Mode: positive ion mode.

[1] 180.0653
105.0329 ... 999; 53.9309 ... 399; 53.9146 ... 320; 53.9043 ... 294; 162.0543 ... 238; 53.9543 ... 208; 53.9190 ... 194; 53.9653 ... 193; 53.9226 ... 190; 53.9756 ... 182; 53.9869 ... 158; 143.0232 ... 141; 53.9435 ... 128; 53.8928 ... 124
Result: Tentatively Hippuric acid, O=C(O)CNC(=O)c1ccccc1 or a related isomer (C9H9NO3, [M+H]+). Much of the strong signal is not assigned to this ion. tR 3.5 min.

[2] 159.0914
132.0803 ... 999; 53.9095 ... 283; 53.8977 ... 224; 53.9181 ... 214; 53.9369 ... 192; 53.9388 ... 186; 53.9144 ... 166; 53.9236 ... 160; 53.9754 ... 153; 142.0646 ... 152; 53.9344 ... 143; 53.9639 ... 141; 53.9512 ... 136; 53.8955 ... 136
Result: The ion is C10H11N2+. Much of the strong signal is not assigned to this ion. tR 3.8 min.

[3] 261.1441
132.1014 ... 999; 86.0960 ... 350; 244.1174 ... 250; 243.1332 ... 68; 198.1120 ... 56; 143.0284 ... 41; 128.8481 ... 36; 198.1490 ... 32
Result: Ion C11H21N2O5+, likely [M+H]+ of C11H20N2O5; structure open. This scan alone may not settle the call. (p = 0.76). tR 3.9 min.
Peak formulas, by exact mass: 86.0960 C5H12N+ (C6H9NO5 lost) | 132.1014 C6H14NO2+ (C5H7NO3 lost) | 198.1120 C10H16NO3+ (CH5NO2 lost) | 243.1332 C11H19N2O4+ (H2O lost) | 244.1174 C11H18NO5+ (NH3 lost)
Possible structures for C11H20N2O5 [M+H]+ (probability): 0.16 gamma-Glutamylleucine, CC(C)CC(NC(=O)CCC(N)C(=O)O)C(=O)O | 0.10 gamma-Glu-Ile, CCC(C)C(NC(=O)CCC(N)C(=O)O)C(=O)O | 0.05 2-[[(4S)-4-amino-4-carboxybutanoyl]amino]hexanoic acid, CCCCC(NC(=O)CCC(N)C(=O)O)C(=O)O | 0.03 glutamylisoleucine, CCC(C)C(NC(=O)C(N)CCC(=O)O)C(=O)O | 0.66 something else

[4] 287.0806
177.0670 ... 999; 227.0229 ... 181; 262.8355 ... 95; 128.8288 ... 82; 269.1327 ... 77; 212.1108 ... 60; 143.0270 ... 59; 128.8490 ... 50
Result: [M+H]+ of C9H20O6P2; best candidate, uncertain: CCC1(COP(C)(=O)OC)COP(C)(=O)OC1. (p = 0.58). tR 4.0 min.
Peak formulas, by exact mass: 177.0670 C7H14O3P+ (C2H7O3P lost) | 227.0229 C6H13O5P2+ (C3H8O lost)
Possible structures for C9H20O6P2 [M+H]+ (probability): 0.58 CCC1(COP(C)(=O)OC)COP(C)(=O)OC1 | 0.42 something else

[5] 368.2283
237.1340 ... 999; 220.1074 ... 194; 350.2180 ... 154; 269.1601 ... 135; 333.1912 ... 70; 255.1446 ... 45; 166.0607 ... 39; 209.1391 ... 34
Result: Tentatively CC(C)CC(NC(=O)C(Cc1cnc[nH]1)NC(=O)C(N)C(C)C)C(=O)O or a related isomer (C17H29N5O4, [M+H]+). Likely class: Polypeptides. (p = 0.51). tR 4.1 min.
Peak formulas, by exact mass: 220.1074 C11H14N3O2+ (C6H16N2O2 lost) | 237.1340 C11H17N4O2+ (C6H13NO2 lost) | 255.1446 C11H19N4O3+ (C6H11NO lost) | 269.1601 C12H21N4O3+ (C5H9NO lost) | 333.1912 C17H25N4O3+ (H2O + NH3 lost) | 350.2180 C17H28N5O3+ (H2O lost)

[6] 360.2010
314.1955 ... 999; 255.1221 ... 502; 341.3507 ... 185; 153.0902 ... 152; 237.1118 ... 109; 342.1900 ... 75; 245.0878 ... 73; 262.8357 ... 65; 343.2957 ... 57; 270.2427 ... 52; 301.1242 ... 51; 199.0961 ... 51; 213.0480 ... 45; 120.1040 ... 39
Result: Tentative composition C17H30NO7+. This scan alone may not settle the call. (p = 0.89). tR 4.2 min.
Peak formulas, by exact mass: 153.0902 C9H13O2+ | 199.0961 C10H15O4+ (C7H15NO3 lost) | 255.1221 C13H19O5+ (C4H11NO2 lost) | 314.1955 C16H28NO5+ (CH2O2 lost) | 342.1900 C17H28NO6+ (H2O lost)

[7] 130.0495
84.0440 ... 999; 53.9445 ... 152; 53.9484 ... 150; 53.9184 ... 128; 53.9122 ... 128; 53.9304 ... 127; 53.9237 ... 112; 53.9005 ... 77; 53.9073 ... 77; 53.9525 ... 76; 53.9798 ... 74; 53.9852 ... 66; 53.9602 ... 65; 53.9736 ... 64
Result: Ion C5H8NO3+, likely [M+H]+ of C5H7NO3; structure open. Likely class: Carboxylic acids and derivatives. (p = 0.74). tR 4.5 min.
Peak formulas, by exact mass: 84.0440 C4H6NO+ (CH2O2 lost)
Possible structures for C5H7NO3 [M+H]+ (probability): 0.13 Pyroglutamic acid, O=C1CCC(C(=O)O)N1 | 0.11 4-hydroxy-2,3-dihydro-1H-pyrrole-2-carboxylic acid, O=C(O)C1CC(O)=CN1 | 0.10 3,4-dihydro-2H-1,4-oxazine-3-carboxylic acid, O=C(O)C1COC=CN1 | 0.66 something else

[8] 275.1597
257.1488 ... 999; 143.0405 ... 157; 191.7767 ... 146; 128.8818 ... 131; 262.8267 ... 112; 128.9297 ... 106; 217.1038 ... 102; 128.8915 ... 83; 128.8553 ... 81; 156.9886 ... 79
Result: Tentative composition C12H23N2O5+. (p = 0.69). tR 4.5 min.
Peak formulas, by exact mass: 257.1488 C12H21N2O4+ (H2O lost)

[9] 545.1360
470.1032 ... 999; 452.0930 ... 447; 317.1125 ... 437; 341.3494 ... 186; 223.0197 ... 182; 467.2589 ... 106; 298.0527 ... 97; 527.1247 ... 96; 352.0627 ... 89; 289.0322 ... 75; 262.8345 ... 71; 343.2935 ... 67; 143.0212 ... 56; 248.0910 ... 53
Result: Ion C21H29N4O9S2+, likely [M+H]+ of C21H28N4O9S2; structure open. Likely class: Carboxylic acids and derivatives. (p = 0.85). tR 4.6 min.
Peak formulas, by exact mass: 248.0910 C13H14NO4+ | 452.0930 C19H22N3O6S2+ (C2H7NO3 lost) | 470.1032 C19H24N3O7S2+ (C2H5NO2 lost) | 527.1247 C21H27N4O8S2+ (H2O lost)
Possible structures for C21H28N4O9S2 [M+H]+ (probability): 0.17 NC(CSSCC(NC(=O)CCC(NC(=O)Cc1ccccc1)C(=O)O)C(=O)NCC(=O)O)C(=O)O (in silico) | 0.83 something else

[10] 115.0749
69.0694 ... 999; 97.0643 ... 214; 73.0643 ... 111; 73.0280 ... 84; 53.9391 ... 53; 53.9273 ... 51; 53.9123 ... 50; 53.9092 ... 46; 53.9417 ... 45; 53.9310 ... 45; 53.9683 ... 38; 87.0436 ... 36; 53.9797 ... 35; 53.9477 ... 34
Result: The ion is C6H11O2+. This scan alone may not settle the call. (p = 0.98). tR 4.6 min.
Peak formulas, by exact mass: 69.0694 C5H9+ (CH2O2 lost) | 73.0280 C3H5O2+ (C3H6 lost) | 73.0643 C4H9O+ (C2H2O lost) | 97.0643 C6H9O+ (H2O lost)
Possible structures for C6H10O2 [M+H]+ (probability): 0.21 Hexane-2,5-dione, CC(=O)CCC(C)=O | 0.17 Caprolactone, O=C1CCCCCO1 | 0.05 Gamma-Caprolactone, CCC1CCC(=O)O1 | 0.57 something else

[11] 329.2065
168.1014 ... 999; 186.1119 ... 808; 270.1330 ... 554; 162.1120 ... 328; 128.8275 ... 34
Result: Tentative composition C16H29N2O5+. (p = 0.79). tR 4.6 min.
Peak formulas, by exact mass: 162.1120 C7H16NO3+ (C9H13NO2 lost) | 168.1014 C9H14NO2+ (C7H15NO3 lost) | 186.1119 C9H16NO3+ (C7H13NO2 lost) | 270.1330 C13H20NO5+ (C3H9N lost)
Possible structures for C16H28N2O5 [M+H]+ (probability): 0.14 C[N+](C)(C)CC(CC(=O)[O-])OC(=O)CCC(=O)N1CCCCC1 (in silico) | 0.86 something else

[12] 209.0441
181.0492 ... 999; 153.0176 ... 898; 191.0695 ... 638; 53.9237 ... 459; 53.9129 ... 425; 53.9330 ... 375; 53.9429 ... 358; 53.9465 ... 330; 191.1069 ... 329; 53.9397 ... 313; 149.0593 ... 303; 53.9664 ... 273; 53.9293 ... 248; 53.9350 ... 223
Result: The ion is C10H9O5+. Much of the strong signal is not assigned to this ion. tR 4.7 min.

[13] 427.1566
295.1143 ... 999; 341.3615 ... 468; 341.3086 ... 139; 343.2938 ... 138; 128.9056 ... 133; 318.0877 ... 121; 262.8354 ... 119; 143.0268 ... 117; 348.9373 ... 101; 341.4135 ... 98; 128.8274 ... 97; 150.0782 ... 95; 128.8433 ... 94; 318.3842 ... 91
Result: Tentative composition C18H28NaO10+. This scan alone may not settle the call. Much of the strong signal is not assigned to this ion. tR 4.7 min.

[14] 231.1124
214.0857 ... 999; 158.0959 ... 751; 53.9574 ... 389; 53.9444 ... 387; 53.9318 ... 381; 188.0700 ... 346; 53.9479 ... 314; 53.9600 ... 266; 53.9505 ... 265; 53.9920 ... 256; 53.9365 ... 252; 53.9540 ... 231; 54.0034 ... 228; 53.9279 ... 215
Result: The ion is C13H15N2O2+. Much of the strong signal is not assigned to this ion. tR 5.0 min.

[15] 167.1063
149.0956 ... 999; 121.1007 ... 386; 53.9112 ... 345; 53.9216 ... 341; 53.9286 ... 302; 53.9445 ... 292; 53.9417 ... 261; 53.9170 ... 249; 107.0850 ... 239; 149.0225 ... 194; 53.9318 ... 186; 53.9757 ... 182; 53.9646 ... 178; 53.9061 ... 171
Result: Ion C10H15O2+, likely [M+H]+ of C10H14O2; structure open. Much of the strong signal is not assigned to this ion. tR 5.1 min.

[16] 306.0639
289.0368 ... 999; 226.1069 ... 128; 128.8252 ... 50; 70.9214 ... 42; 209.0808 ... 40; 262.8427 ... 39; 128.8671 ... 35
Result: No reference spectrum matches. Tentative formulas, best first: C11H16NO7S+ 0.48. Precursor loses NH3 to 289.0368, SO3 to 226.1069. tR 5.1 min.

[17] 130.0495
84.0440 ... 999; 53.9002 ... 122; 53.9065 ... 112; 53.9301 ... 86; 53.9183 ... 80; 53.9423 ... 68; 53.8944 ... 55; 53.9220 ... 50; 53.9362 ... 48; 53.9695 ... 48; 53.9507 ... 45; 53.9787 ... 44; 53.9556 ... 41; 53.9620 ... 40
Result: Ion C5H8NO3+, likely [M+H]+ of C5H7NO3; structure open. Likely class: Carboxylic acids and derivatives. (p = 0.74). tR 5.3 min.
Peak formulas, by exact mass: 84.0440 C4H6NO+ (CH2O2 lost)
Possible structures for C5H7NO3 [M+H]+ (probability): 0.11 Pyroglutamic acid, O=C1CCC(C(=O)O)N1 | 0.11 4-hydroxy-2,3-dihydro-1H-pyrrole-2-carboxylic acid, O=C(O)C1CC(O)=CN1 | 0.78 something else

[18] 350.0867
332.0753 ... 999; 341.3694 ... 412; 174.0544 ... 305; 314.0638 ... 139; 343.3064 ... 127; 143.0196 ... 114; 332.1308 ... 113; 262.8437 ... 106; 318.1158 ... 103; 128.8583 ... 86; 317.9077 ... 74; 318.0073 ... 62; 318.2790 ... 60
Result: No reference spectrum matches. Formula: undetermined. Precursor loses H2O to 332.0753, C6H8O6 to 174.0544. tR 5.3 min.

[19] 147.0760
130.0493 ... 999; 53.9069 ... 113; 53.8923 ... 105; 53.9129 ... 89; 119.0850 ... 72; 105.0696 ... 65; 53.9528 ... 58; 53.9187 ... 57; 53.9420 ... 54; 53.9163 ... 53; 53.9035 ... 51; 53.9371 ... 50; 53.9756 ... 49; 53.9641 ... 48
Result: Tentatively Glutamine, NC(=O)CCC(N)C(=O)O or a related isomer (C5H10N2O3, [M+H]+). (p = 0.69). tR 5.4 min.
Peak formulas, by exact mass: 130.0493 C5H8NO3+ (NH3 lost)
Possible structures for C5H10N2O3 [M+H]+ (probability): 0.21 Glutamine, NC(=O)CCC(N)C(=O)O | 0.79 something else

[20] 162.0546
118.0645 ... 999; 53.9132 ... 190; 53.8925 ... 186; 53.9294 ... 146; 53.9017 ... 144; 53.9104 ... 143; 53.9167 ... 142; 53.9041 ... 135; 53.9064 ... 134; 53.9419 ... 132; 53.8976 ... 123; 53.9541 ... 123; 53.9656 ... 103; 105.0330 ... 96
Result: Ion C9H8NO2+, likely [M+H]+ of C9H7NO2; structure open. Much of the strong signal is not assigned to this ion. tR 5.4 min.

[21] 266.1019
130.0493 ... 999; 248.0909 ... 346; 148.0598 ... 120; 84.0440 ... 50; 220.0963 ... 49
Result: [M+H]+ of C13H15NO5; best candidate, uncertain: N-Phenylacetylglutamic acid, O=C(O)CCC(NC(=O)Cc1ccccc1)C(=O)O. Likely class: Carboxylic acids and derivatives. (p = 0.51). tR 5.5 min.
Peak formulas, by exact mass: 84.0440 C4H6NO+ (C9H10O4 lost) | 130.0493 C5H8NO3+ (C8H8O2 lost) | 148.0598 C5H10NO4+ (C8H6O lost) | 220.0963 C12H14NO3+ (CH2O2 lost) | 248.0909 C13H14NO4+ (H2O lost)
Possible structures for C13H15NO5 [M+H]+ (probability): 0.51 N-Phenylacetylglutamic acid, O=C(O)CCC(NC(=O)Cc1ccccc1)C(=O)O | 0.49 something else

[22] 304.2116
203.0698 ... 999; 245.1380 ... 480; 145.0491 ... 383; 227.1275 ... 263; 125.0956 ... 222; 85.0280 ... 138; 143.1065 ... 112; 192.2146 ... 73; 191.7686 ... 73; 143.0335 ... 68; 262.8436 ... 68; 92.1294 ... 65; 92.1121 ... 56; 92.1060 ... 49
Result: Tentative composition C15H30NO5+. (p = 0.84). tR 5.9 min.
Peak formulas, by exact mass: 85.0280 C4H5O2+ | 125.0956 C8H13O+ (C7H17NO4 lost) | 143.0335 C6H7O4+ (C9H23NO lost) | 143.1065 C8H15O2+ (C7H15NO3 lost) | 145.0491 C6H9O4+ (C9H21NO lost) | 227.1275 C12H19O4+ (C3H11NO lost) | 245.1380 C12H21O5+ (C3H9N lost)

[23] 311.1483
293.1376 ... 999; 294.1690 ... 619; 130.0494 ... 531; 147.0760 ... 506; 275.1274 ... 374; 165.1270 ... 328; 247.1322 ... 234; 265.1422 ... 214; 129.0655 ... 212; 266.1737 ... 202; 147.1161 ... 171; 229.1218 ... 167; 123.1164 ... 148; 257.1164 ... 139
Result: Ion C16H23O6+, likely [M+H]+ of C16H22O6; structure open. (p = 0.85). tR 6.0 min.
Peak formulas, by exact mass: 123.1164 C9H15+ (C7H8O6 lost) | 147.1161 C11H15+ (C5H8O6 lost) | 165.1270 C11H17O+ (C5H6O5 lost) | 229.1218 C15H17O2+ (CH6O4 lost) | 247.1322 C15H19O3+ (CH2O2 + H2O lost) | 257.1164 C16H17O3+ (3 H2O lost) | 265.1422 C15H21O4+ (CH2O2 lost) | 275.1274 C16H19O4+ (2 H2O lost) | 293.1376 C16H21O5+ (H2O lost)

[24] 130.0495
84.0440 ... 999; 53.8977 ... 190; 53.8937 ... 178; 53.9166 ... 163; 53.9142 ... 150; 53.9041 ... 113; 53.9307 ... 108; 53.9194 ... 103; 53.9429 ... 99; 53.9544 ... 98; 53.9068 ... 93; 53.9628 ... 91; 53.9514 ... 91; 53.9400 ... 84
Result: Ion C5H8NO3+, likely [M+H]+ of C5H7NO3; structure open. Much of the strong signal is not assigned to this ion. tR 6.1 min.

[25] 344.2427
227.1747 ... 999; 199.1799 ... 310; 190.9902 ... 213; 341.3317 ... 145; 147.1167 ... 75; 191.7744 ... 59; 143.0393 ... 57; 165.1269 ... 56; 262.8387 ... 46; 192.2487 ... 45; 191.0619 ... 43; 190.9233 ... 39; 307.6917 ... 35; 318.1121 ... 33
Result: Tentative composition C18H34NO5+. This scan alone may not settle the call. tR 6.1 min.

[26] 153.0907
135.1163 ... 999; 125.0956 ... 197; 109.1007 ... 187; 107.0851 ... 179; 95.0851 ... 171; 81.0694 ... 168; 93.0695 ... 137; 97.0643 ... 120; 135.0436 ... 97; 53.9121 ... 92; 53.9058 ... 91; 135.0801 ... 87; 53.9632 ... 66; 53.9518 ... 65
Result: The ion is C9H13O2+. (p = 0.98). tR 6.3 min.
Peak formulas, by exact mass: 81.0694 C6H9+ (C3H4O2 lost) | 93.0695 C7H9+ (C2H4O2 lost) | 95.0851 C7H11+ (C2H2O2 lost) | 97.0643 C6H9O+ (C3H4O lost) | 107.0851 C8H11+ (CH2O2 lost) | 109.1007 C8H13+ (CO2 lost) | 125.0956 C8H13O+ (CO lost) | 135.0801 C9H11O+ (H2O lost)

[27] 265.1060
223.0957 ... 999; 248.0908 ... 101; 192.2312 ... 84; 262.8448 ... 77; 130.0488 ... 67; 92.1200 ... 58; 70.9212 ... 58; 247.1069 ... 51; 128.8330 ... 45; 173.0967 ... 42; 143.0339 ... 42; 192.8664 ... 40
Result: Tentative composition C14H17O5+. This scan alone may not settle the call. (p = 0.87). tR 6.3 min.
Peak formulas, by exact mass: 143.0339 C6H7O4+ (C8H10O lost) | 173.0967 C12H13O+ (C2H4O4 lost) | 223.0957 C12H15O4+ (C2H2O lost)

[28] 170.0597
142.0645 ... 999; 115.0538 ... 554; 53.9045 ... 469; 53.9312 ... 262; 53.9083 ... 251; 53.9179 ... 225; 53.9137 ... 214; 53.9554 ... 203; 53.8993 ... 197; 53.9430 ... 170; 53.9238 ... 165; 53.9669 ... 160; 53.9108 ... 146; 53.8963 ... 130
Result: The ion is C11H8NO+. Much of the strong signal is not assigned to this ion. tR 6.4 min.

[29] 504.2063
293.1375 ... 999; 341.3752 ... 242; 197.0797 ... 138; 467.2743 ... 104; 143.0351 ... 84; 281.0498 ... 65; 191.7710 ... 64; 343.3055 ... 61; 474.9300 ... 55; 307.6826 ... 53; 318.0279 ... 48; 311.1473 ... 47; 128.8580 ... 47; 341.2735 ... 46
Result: Tentative composition C22H34NO12+. (p = 0.60). tR 6.4 min.
Peak formulas, by exact mass: 197.0797 C10H13O4+ | 281.0498 C9H13O10+ | 293.1375 C16H21O5+ | 311.1473 C16H23O6+ (C6H11NO6 lost)

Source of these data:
Organism: Homo sapiens
Acquired on: LTQ Orbitrap
Sample metadata: material: urine; time: 0 min; treatment: bilberry (Vaccinium myrtillus) supplement; method: positive ionization, DDA, LTQ Orbitrap
Title: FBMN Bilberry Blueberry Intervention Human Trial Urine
